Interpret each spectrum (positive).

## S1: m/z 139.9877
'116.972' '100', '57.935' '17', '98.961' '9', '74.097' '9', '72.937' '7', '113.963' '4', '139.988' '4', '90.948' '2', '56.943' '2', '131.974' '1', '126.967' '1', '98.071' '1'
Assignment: Probably not a sample metabolite as such: nickel adduct ion, NiC4H6N2+. RT = 542 s

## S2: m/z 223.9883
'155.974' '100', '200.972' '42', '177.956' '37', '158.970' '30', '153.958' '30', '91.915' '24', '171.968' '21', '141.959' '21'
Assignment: Likely inorganic or metal-containing ion. RT = 538 s

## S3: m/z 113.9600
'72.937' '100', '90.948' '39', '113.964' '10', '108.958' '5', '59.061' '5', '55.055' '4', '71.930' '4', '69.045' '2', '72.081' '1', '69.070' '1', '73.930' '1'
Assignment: Likely inorganic or metal-containing ion. RT = 539 s

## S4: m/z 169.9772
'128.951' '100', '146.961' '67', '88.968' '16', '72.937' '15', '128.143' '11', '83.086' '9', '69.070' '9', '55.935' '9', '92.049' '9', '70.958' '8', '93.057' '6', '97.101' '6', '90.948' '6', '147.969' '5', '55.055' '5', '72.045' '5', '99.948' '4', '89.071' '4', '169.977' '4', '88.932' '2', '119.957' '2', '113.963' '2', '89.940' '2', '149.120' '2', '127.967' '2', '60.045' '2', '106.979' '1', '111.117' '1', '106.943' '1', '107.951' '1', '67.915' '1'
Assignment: Likely inorganic or metal-containing ion. RT = 537 s

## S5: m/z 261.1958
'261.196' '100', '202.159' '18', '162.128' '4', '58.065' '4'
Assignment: Likely formula C16H24N2O ([M+H]+, ion C16H25N2O+). RT = 543 s.
Annotated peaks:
  58.065 C3H8N+
  162.128 C11H16N+
  202.159 C14H20N+
  261.196 C16H25N2O+ (precursor)
Structure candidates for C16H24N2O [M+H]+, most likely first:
  CC(=NO)C(C)(C)N1CCC(c2ccccc2)CC1, p=0.07
  N-(1,2,5-trimethyl-4-phenylpiperidin-4-yl)acetamide, CC(=O)NC1(c2ccccc2)CC(C)N(C)CC1C, p=0.03
  other, p=0.90

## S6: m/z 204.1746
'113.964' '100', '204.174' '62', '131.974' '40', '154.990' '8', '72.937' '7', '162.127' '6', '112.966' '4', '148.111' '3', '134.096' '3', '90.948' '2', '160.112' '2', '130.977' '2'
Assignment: Ion formula probably C14H22N+. This spectrum alone may not be enough to confirm it. Some main peaks are unassigned, so the spectrum may be mixed. RT = 542 s

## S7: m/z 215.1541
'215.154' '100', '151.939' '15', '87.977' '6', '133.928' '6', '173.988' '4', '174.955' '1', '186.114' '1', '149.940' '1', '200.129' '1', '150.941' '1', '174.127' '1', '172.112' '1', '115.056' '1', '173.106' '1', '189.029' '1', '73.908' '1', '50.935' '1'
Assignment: Likely inorganic or metal-containing ion. RT = 537 s

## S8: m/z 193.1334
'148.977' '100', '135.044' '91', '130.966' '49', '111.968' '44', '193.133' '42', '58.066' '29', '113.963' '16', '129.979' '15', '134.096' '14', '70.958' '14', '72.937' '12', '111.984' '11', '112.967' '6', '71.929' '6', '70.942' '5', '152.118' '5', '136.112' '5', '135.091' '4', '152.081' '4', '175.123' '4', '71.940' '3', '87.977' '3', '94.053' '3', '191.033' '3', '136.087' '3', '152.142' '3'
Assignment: Ion formula probably C11H17N2O+. A better scan would help confirm this. Some main peaks are unassigned, so the spectrum may be mixed. RT = 543 s

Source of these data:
Species: Rattus
MS platform: Q Exactive
Preparation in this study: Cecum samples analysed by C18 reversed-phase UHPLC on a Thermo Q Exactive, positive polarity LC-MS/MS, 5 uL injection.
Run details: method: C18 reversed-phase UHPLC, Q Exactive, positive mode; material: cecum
Title: SEED - Rat Cecum
